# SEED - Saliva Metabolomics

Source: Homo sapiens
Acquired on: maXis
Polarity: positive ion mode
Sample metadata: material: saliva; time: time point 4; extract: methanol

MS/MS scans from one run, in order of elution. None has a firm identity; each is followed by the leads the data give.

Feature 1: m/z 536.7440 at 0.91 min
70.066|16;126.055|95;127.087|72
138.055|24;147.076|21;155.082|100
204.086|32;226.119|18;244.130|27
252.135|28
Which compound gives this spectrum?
Low-mass fragments fit 147.076 C5H11N2O3+, 70.066 C4H8N+.

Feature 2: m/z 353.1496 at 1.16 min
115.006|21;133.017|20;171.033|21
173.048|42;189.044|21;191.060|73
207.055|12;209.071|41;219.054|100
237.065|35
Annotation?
Formula candidates: C12H25N4O6S+ (score 0.22, explains 92%).

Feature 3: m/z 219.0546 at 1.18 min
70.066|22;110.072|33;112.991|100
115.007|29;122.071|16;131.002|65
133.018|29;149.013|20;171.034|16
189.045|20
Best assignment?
Reads as calcium adduct ion (CaC7H15O5+).

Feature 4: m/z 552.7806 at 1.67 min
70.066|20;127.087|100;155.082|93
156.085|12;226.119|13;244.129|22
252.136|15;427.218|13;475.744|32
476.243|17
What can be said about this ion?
Low-mass fragments fit 127.087 C6H11N2O+, 70.066 C4H8N+.

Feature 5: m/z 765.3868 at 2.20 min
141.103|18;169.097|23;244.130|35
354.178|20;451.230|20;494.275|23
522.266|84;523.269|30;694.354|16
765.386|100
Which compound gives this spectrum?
Unassigned.

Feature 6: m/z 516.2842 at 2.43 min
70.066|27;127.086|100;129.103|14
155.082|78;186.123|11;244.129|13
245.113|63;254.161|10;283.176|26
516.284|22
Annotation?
Low-mass fragments fit 129.103 C6H13N2O+, 70.066 C4H8N+.

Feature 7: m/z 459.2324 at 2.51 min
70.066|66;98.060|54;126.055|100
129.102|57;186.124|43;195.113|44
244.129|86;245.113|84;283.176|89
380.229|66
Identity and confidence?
Low-mass fragments fit 70.066 C4H8N+.

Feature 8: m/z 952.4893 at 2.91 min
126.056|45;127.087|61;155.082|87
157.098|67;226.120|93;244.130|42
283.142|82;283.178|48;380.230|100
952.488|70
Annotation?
Low-mass fragments fit 155.082 C7H11N2O2+, 127.087 C6H11N2O+, 126.056 C6H8NO2+.

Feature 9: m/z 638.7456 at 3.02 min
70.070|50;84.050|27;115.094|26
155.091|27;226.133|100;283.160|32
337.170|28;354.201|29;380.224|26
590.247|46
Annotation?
No confident match or formula.

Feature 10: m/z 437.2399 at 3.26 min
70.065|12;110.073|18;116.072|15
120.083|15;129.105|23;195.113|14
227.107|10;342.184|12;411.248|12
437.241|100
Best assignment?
Low-mass fragments fit 70.065 C4H8N+.

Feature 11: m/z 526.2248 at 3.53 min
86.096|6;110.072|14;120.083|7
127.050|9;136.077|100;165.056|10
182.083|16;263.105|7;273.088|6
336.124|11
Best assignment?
Low-mass fragments fit 127.050 C5H7N2O2+, 86.096 C5H12N+.

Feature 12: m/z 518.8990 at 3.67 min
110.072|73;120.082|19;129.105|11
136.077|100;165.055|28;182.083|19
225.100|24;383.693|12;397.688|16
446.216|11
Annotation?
Low-mass fragments fit 136.077 C8H10NO+, 120.082 C8H10N+.

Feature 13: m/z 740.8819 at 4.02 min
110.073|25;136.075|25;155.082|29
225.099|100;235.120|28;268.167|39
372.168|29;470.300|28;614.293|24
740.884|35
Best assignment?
Unassigned.

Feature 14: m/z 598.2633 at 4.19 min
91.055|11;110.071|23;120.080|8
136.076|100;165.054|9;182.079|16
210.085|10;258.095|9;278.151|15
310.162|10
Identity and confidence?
Low-mass fragments fit 110.071 C5H8N3+, 91.055 C7H7+.

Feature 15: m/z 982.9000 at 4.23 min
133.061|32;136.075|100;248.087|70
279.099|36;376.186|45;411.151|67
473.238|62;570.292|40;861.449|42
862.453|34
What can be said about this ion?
No annotation.

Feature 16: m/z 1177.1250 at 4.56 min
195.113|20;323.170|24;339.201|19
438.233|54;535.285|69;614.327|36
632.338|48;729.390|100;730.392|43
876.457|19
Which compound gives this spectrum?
Unassigned.

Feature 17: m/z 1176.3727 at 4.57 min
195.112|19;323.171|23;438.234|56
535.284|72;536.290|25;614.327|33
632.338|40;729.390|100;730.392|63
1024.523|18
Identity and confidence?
No confident match or formula.

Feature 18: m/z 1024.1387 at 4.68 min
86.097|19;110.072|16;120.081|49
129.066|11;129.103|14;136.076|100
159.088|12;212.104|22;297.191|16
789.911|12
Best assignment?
Low-mass fragments fit 129.103 C6H13N2O+, 129.066 C5H9N2O2+, 120.081 C8H10N+, 86.097 C5H12N+.

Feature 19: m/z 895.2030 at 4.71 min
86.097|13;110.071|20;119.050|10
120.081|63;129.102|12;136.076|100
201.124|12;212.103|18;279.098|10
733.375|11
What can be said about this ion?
Low-mass fragments fit 120.081 C8H10N+, 110.071 C5H8N3+, 86.097 C5H12N+.

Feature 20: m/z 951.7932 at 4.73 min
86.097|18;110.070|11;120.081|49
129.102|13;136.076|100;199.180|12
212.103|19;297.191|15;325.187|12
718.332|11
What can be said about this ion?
Low-mass fragments fit 120.081 C8H10N+, 86.097 C5H12N+.

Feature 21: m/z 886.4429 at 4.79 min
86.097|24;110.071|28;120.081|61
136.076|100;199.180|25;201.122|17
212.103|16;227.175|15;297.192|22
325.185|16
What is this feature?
Low-mass fragments fit 120.081 C8H10N+, 86.097 C5H12N+.

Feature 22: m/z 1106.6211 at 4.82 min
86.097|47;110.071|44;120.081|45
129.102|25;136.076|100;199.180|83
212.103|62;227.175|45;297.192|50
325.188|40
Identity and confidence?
Low-mass fragments fit 120.081 C8H10N+, 110.071 C5H8N3+, 86.097 C5H12N+.

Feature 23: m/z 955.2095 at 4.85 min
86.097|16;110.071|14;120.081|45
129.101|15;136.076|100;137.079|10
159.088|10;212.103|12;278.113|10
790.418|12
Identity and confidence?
Low-mass fragments fit 120.081 C8H10N+, 110.071 C5H8N3+, 86.097 C5H12N+.

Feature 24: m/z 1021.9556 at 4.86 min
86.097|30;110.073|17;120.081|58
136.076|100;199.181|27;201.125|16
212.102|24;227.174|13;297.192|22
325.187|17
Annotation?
Low-mass fragments fit 120.081 C8H10N+, 86.097 C5H12N+.

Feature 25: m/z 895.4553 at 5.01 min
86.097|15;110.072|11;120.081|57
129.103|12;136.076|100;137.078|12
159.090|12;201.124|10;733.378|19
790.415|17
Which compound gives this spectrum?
Low-mass fragments fit 129.103 C6H13N2O+, 120.081 C8H10N+, 86.097 C5H12N+.

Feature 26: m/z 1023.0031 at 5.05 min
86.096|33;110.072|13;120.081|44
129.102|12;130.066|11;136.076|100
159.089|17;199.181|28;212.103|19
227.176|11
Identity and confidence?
Low-mass fragments fit 130.066 C9H8N+, 120.081 C8H10N+, 86.096 C5H12N+.

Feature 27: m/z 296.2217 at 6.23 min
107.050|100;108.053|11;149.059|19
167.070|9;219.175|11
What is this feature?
Tentative composition C17H30NO3+.
Peaks:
  107.050 C7H7O+
  149.059 C9H9O2+
  167.070 C9H11O3+
  219.175 C15H23O+

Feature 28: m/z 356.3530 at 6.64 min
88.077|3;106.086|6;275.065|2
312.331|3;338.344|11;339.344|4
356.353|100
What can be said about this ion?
The ion is C22H46NO2+. A better scan would help confirm this.
Possible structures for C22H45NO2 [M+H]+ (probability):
  6-(hexadecylamino)hexanoic acid, CCCCCCCCCCCCCCCCNCCCCCC(=O)O 7%
  22-aminodocosanoic acid, NCCCCCCCCCCCCCCCCCCCCCC(=O)O 3%
  something else 90%
Peaks:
  106.086 C4H12NO2+
  338.344 C22H44NO+
  356.353 C22H46NO2+ precursor

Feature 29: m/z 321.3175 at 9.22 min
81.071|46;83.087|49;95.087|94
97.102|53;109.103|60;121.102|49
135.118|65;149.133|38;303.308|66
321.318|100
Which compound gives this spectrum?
Tentative composition C22H41O+. A better scan would help confirm this.

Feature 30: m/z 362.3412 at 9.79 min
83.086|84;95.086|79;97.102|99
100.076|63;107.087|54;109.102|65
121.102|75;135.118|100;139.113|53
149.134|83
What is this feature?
Formula candidates: C24H44NO+ (score 0.49, explains 80%). Low-mass fragments fit 135.118 C10H15+, 121.102 C9H13+, 109.102 C8H13+, 97.102 C7H13+, 95.086 C7H11+, 83.086 C6H11+.
